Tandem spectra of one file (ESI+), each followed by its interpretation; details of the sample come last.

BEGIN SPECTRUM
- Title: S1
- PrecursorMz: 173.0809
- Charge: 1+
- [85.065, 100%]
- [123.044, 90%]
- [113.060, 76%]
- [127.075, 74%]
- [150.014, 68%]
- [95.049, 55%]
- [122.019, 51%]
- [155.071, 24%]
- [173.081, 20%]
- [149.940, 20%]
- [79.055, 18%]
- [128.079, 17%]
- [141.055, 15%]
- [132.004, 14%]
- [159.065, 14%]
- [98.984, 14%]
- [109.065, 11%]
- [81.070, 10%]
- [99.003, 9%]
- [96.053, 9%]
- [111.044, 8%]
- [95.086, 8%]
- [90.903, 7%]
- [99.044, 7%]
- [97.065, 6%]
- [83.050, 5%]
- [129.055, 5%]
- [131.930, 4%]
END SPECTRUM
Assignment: C8H13O4+; most likely C8H12O4 as [M+H]+. No structure assigned. Estimated probability 0.84. Elutes at 212 s.
Peak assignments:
  173.081: C8H13O4+ (precursor)
  159.065: C7H11O4+ (loss of CH2)
  155.071: C8H11O3+ (loss of H2O)
  141.055: C7H9O3+ (loss of CH4O)
  129.055: C6H9O3+ (loss of C2H4O)
  127.075: C7H11O2+ (loss of CH2O2)
  123.044: C7H7O2+ (loss of CH6O2)
  113.060: C6H9O2+ (loss of C2H4O2)
  111.044: C6H7O2+ (loss of C2H6O2)
  109.065: C7H9O+ (loss of CH2O2 + H2O)
  99.044: C5H7O2+ (loss of C3H6O2)
  97.065: C6H9O+ (loss of C2H4O3)
  95.086: C7H11+ (loss of CH2O4)
  95.049: C6H7O+ (loss of C2H6O3)
  85.065: C5H9O+ (loss of C3H4O3)
  83.050: C5H7O+ (loss of C3H6O3)
  81.070: C6H9+ (loss of C2H4O4)
  79.055: C6H7+ (loss of C2H6O4)

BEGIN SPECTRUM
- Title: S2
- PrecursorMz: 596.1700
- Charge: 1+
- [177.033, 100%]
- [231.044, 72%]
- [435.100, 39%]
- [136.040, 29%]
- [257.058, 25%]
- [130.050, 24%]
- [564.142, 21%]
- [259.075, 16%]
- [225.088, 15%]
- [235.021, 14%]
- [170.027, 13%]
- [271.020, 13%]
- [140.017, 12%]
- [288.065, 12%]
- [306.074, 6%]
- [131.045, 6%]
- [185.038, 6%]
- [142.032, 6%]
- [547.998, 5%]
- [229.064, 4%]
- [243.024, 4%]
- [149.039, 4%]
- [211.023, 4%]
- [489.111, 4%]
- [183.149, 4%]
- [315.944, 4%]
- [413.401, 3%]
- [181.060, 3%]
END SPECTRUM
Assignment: Low-mass fragments fit 130.050 C5H8NO3+. Formula candidates: C29H30N3O9S+ (97% of fragment height). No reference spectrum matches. Elutes at 204 s.

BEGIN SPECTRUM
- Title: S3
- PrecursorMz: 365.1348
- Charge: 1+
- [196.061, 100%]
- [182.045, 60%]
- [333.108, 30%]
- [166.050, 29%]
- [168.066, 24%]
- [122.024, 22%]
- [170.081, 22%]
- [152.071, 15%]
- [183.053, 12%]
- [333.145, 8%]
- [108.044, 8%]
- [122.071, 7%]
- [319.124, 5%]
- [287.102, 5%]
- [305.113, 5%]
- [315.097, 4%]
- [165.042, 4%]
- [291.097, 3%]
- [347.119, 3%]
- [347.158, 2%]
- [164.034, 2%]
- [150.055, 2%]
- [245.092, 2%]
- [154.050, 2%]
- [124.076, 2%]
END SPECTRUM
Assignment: Losses from the precursor: CH4O to 333.108. Formula candidates: C17H21N2O7+ (89% of fragment height). If right, neutral C17H20N2O7, [M+H]+. Assuming C17H21N2O7+: fragment formulas: 333.108 C16H17N2O6+, 315.097 C16H15N2O5+, 305.113 C15H17N2O5+, 287.102 C15H15N2O4+, 196.061 C9H10NO4+, 182.045 C8H8NO4+, 170.081 C8H12NO3+, 168.066 C8H10NO3+, 166.050 C8H8NO3+, 152.071 C8H10NO2+, 122.024 C6H4NO2+, 108.044 C6H6NO+. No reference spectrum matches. Elutes at 217 s.

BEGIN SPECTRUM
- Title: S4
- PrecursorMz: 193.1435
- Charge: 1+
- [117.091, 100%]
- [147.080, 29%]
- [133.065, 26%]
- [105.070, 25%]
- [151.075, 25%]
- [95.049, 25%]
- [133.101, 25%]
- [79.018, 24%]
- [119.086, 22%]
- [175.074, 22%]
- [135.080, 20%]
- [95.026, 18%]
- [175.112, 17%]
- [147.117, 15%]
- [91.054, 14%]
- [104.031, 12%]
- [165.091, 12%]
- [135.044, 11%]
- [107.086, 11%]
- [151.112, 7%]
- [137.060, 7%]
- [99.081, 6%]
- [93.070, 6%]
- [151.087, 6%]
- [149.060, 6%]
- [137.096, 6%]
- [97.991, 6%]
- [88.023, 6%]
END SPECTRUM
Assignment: C9H21O4+; most likely C9H20O4 as [M+H]+. No structure assigned. Elutes at 210 s.

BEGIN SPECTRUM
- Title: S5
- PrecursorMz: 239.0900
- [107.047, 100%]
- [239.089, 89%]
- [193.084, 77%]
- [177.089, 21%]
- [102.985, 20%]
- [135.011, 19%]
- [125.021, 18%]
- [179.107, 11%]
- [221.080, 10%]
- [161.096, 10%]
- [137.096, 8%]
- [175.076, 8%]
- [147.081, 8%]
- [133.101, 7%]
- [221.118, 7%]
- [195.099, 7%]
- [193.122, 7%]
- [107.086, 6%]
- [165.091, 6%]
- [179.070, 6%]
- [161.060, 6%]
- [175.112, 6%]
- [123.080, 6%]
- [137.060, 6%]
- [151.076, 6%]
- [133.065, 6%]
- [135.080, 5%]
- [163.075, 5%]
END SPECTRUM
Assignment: C10H16NaO5+; most likely C10H16O5 as [M+Na]+. No structure assigned. This scan alone may not settle the call. Estimated probability 0.79. Elutes at 210 s.
Peak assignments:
  239.089: C10H16NaO5+ (precursor)
  195.099: C9H16NaO3+ (loss of CO2)
  193.084: C9H14NaO3+ (loss of CH2O2)
  179.070: C10H11O3+ (loss of H5NaO2)
  177.089: C9H14NaO2+ (loss of CH2O3)
  165.091: C10H13O2+ (loss of H3NaO3)
  163.075: C10H11O2+ (loss of H5NaO3)
  161.060: C10H9O2+ (loss of H7NaO3)
  151.076: C9H11O2+ (loss of CH5NaO3)
  147.081: C10H11O+ (loss of H5NaO4)
  137.096: C9H13O+ (loss of CH3NaO4)
  137.060: C8H9O2+ (loss of C2H7NaO3)
  135.080: C9H11O+ (loss of CH5NaO4)
  133.065: C9H9O+ (loss of CH7NaO4)
  125.021: C4H6NaO3+ (loss of C6H10O2)
  123.080: C8H11O+ (loss of C2H5NaO4)
  107.086: C8H11+ (loss of C2H5NaO5)
  107.047: C5H8NaO+ (loss of C5H8O4)

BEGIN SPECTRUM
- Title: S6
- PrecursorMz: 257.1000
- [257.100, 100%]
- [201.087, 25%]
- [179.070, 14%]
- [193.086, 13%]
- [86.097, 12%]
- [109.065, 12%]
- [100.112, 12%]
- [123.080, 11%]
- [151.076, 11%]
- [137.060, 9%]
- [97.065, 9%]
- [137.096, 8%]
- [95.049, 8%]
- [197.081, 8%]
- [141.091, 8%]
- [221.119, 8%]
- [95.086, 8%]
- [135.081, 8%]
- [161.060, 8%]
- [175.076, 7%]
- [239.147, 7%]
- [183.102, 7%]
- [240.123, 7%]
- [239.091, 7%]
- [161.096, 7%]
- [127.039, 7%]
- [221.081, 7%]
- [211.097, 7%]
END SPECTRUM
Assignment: Low-mass fragments fit 141.091 C8H13O2+, 123.080 C8H11O+, 97.065 C6H9O+, 95.086 C7H11+, 95.049 C6H7O+, 86.097 C5H12N+. No confident formula. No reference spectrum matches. Elutes at 213 s.

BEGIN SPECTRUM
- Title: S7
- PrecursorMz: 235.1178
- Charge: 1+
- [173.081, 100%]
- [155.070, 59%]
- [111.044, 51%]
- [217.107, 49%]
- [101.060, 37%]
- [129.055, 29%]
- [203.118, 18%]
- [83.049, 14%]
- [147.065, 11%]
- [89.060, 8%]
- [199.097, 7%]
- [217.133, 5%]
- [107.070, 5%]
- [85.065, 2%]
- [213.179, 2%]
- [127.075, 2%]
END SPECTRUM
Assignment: [M+H]+ of C10H18O6; best candidate, uncertain: 6-[2-(2-hydroxyethoxy)ethoxy]-6-oxohexanoic acid, O=C(O)CCCCC(=O)OCCOCCO. Estimated probability 0.53. Elutes at 208 s.
Possible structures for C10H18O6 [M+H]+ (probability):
  6-[2-(2-hydroxyethoxy)ethoxy]-6-oxohexanoic acid, O=C(O)CCCCC(=O)OCCOCCO, p=53%
  bis(2-hydroxyethyl) hexanedioate, O=C(CCCCC(=O)OCCO)OCCO, p=18%
  not listed, p=29%
Peak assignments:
  217.107: C10H17O5+ (loss of H2O)
  199.097: C10H15O4+ (loss of 2 H2O)
  173.081: C8H13O4+ (loss of C2H6O2)
  155.070: C8H11O3+ (loss of C2H8O3)
  147.065: C6H11O4+ (loss of C4H8O2)
  129.055: C6H9O3+ (loss of C4H10O3)
  111.044: C6H7O2+ (loss of C4H12O4)
  107.070: C4H11O3+ (loss of C6H8O3)
  101.060: C5H9O2+ (loss of C5H10O4)
  89.060: C4H9O2+ (loss of C6H10O4)
  83.049: C5H7O+ (loss of C5H12O5)

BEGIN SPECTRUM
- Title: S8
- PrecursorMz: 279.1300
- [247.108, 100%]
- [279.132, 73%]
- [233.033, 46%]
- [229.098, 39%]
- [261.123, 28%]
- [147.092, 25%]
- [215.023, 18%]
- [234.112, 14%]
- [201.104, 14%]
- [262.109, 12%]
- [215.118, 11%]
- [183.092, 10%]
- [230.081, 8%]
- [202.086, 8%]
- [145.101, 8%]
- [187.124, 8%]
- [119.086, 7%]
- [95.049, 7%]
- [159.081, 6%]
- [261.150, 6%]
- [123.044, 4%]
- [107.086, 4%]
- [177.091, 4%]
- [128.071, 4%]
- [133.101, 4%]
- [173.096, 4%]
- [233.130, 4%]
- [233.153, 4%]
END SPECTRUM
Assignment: Low-mass fragments fit 119.086 C9H11+, 95.049 C6H7O+. No confident formula. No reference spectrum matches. Elutes at 211 s.

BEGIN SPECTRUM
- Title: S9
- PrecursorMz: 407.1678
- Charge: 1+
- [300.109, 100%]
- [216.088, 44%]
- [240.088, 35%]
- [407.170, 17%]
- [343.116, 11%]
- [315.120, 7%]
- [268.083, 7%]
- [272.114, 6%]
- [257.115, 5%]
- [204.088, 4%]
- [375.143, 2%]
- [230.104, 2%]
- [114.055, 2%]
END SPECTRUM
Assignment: No confident formula. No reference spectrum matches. Elutes at 208 s.

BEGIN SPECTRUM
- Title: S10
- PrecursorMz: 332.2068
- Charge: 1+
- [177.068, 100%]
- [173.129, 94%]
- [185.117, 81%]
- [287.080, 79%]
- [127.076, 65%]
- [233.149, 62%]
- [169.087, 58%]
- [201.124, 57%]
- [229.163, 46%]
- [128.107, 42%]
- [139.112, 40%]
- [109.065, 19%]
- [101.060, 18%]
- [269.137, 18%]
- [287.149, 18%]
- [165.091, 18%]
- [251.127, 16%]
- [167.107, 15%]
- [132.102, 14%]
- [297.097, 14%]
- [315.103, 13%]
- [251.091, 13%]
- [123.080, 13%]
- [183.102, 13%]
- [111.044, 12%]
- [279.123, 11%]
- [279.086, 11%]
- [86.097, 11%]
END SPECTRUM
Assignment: Tentative composition C16H30NO6+. This scan alone may not settle the call. Elutes at 213 s.

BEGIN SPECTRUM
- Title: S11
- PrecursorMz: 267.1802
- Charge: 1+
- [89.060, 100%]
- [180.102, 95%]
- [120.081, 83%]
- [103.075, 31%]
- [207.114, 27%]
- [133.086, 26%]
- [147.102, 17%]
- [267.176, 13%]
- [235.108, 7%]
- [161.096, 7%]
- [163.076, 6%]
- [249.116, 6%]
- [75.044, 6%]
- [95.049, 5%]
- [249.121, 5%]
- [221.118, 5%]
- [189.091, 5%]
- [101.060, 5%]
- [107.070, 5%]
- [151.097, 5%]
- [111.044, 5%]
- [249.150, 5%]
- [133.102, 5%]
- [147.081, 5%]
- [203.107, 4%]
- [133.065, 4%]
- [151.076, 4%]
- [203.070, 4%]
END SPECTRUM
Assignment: Low-mass fragments fit 147.102 C7H15O3+, 133.086 C6H13O3+, 120.081 C8H10N+, 103.075 C5H11O2+, 89.060 C4H9O2+, 75.044 C3H7O2+. No confident formula. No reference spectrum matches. Elutes at 218 s.

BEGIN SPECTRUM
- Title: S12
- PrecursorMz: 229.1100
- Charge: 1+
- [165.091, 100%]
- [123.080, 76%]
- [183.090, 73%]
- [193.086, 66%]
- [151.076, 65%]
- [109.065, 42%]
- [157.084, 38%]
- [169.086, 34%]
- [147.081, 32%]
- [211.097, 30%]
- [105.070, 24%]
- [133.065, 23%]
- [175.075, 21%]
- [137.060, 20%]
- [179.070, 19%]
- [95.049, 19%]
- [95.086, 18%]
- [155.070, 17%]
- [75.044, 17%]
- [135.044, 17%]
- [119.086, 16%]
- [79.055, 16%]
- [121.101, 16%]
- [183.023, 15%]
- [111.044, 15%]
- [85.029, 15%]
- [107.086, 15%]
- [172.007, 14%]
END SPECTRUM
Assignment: Low-mass fragments fit 123.080 C8H11O+, 121.101 C9H13+, 119.086 C9H11+, 109.065 C7H9O+, 107.086 C8H11+, 105.070 C8H9+, 95.086 C7H11+, 95.049 C6H7O+, 79.055 C6H7+. No confident formula. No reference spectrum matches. Elutes at 213 s.

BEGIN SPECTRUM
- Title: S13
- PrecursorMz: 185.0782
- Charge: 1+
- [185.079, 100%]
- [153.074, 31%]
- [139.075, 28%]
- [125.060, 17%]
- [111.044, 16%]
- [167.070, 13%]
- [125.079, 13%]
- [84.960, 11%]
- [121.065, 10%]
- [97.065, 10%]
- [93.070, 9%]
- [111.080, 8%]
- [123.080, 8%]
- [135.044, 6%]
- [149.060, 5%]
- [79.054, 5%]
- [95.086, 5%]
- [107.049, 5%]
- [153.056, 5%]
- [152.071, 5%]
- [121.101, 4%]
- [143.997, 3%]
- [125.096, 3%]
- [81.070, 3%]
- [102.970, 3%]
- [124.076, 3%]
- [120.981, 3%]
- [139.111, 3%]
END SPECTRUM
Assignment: Low-mass fragments fit 111.044 C6H7O2+. No confident formula. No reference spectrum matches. Elutes at 221 s.

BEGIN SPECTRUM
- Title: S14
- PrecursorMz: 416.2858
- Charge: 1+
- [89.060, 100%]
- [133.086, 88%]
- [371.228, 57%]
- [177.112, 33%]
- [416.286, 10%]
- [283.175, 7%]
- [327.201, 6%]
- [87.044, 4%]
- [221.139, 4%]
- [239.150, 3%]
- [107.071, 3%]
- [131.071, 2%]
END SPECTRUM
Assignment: C18H42NO9+; most likely C18H38O9 as [M+NH4]+. No structure assigned. Class: Organooxygen compounds. Estimated probability 0.84. Elutes at 214 s.
Possible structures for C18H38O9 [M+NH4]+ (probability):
  3,6,9,12,15,18,21,24-octaoxahexacosan-1-ol, CCOCCOCCOCCOCCOCCOCCOCCOCCO, p=41%
  not listed, p=59%
Peak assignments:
  416.286: C18H42NO9+ (precursor)
  371.228: C16H35O9+ (loss of C2H7N)
  327.201: C14H31O8+ (loss of C4H11NO)
  283.175: C12H27O7+ (loss of C6H15NO2)
  221.139: C10H21O5+ (loss of C8H21NO4)
  177.112: C8H17O4+
  133.086: C6H13O3+
  89.060: C4H9O2+
  87.044: C4H7O2+

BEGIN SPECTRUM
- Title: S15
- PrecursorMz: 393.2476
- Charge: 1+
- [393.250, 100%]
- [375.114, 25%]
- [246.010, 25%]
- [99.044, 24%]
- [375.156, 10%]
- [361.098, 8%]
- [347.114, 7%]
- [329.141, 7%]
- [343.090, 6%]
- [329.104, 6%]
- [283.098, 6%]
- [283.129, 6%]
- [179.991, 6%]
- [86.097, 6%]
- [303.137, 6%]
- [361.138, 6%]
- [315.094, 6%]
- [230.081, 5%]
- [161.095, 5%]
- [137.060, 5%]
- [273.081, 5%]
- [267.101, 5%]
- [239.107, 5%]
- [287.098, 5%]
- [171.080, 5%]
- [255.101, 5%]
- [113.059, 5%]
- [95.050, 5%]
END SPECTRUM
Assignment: Composition C18H34N4NaO4+; not identified further. This ion alone may not settle the call. Elutes at 206 s.

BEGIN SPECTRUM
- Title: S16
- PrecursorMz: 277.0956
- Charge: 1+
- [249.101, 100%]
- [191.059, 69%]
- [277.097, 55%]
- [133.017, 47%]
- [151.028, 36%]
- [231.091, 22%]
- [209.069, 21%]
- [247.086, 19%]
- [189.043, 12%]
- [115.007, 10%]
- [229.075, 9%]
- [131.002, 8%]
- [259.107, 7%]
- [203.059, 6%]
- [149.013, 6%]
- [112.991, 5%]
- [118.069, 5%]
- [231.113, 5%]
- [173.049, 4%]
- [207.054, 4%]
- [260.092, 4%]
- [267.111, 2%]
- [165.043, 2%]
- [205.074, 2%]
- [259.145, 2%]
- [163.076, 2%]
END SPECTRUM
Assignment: Likely calcium adduct ion: CaC10H21O6+. Estimated probability 0.94. Elutes at 204 s.

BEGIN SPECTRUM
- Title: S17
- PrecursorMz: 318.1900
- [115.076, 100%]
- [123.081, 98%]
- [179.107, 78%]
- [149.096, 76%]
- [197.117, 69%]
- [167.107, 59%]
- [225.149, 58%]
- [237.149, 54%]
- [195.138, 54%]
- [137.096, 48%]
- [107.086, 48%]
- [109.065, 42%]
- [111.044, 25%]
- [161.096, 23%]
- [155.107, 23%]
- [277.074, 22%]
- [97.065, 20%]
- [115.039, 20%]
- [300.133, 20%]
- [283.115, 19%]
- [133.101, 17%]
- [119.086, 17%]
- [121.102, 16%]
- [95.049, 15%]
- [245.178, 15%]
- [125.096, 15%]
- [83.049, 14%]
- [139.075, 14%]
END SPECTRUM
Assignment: Tentative composition C15H28NO6+. This scan alone may not settle the call. Estimated probability 0.60. Elutes at 218 s.
Peak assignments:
  237.149: C14H21O3+ (loss of CH7NO3)
  225.149: C13H21O3+ (loss of C2H7NO3)
  197.117: C11H17O3+ (loss of C4H11NO3)
  195.138: C12H19O2+ (loss of C3H9NO4)
  167.107: C10H15O2+ (loss of C5H13NO4)
  161.096: C11H13O+ (loss of C4H15NO5)
  155.107: C9H15O2+ (loss of C6H13NO4)
  149.096: C10H13O+ (loss of C5H15NO5)
  139.075: C8H11O2+ (loss of C7H17NO4)
  137.096: C9H13O+ (loss of C6H15NO5)
  133.101: C10H13+ (loss of C5H15NO6)
  125.096: C8H13O+ (loss of C7H15NO5)
  123.081: C8H11O+ (loss of C7H17NO5)
  121.102: C9H13+ (loss of C6H15NO6)
  119.086: C9H11+ (loss of C6H17NO6)
  115.076: C6H11O2+
  115.039: C5H7O3+
  111.044: C6H7O2+
  109.065: C7H9O+
  107.086: C8H11+
  97.065: C6H9O+
  95.049: C6H7O+
  83.049: C5H7O+

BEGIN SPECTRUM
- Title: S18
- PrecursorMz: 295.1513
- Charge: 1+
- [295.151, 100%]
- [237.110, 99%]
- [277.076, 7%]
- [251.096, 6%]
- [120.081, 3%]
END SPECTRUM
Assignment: Tentative composition C14H24NaO5+. This ion alone may not settle the call. Estimated probability 0.57. Elutes at 216 s.
Peak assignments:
  295.151: C14H24NaO5+ (precursor)
  237.110: C11H18NaO4+ (loss of C3H6O)

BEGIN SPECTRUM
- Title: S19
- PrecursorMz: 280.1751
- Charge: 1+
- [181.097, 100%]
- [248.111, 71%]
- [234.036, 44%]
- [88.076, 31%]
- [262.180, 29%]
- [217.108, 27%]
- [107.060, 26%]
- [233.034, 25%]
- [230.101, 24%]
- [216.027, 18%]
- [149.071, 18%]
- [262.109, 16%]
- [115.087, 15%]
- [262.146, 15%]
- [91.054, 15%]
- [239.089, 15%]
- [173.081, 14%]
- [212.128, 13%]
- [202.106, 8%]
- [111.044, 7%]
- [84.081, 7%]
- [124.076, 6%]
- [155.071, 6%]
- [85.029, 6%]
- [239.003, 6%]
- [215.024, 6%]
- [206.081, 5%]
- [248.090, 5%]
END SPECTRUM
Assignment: Tentative composition C12H26NO6+. This ion alone may not settle the call. Elutes at 210 s.

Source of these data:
Sample origin: Pseudo-nitzschia hasleana
Mass spectrometer: Q-Exactive
Study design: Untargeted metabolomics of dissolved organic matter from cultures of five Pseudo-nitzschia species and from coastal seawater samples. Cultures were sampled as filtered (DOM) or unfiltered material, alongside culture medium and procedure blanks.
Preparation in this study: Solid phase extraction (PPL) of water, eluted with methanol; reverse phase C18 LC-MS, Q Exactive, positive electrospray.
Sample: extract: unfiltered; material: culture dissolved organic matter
Title: Pseudonitzschia Metabolomes
MassIVE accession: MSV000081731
